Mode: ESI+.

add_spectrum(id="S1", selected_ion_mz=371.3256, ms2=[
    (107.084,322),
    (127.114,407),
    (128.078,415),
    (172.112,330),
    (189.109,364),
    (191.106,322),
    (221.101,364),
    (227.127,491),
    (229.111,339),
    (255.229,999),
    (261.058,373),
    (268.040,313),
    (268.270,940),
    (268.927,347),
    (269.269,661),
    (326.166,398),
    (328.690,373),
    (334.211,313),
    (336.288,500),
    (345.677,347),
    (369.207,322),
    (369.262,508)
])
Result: Best ion formula, uncertain: C21H43N2O3+. This scan alone may not settle the call. Much of the strong signal is not assigned to this ion. tR 5.7 min.

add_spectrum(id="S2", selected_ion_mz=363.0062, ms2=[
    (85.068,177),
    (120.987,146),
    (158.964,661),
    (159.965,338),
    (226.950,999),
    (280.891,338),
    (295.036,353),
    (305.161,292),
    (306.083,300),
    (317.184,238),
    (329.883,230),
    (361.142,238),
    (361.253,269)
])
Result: Reads as inorganic or metal-containing ion. This scan alone may not settle the call. (p = 0.69). tR 10.2 min.

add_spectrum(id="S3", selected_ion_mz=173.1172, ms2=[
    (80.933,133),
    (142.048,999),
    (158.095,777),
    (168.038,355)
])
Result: Best ion formula, uncertain: C9H17O3+. tR 10.2 min.

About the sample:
Organism: Homo sapiens
Instrument: maXis
Sample: method: electrospray ionization (positive), C18 reverse phase, maXis Impact; extract: ethanol-water (1:1); material: skin swab; clinical group: healthy
Project: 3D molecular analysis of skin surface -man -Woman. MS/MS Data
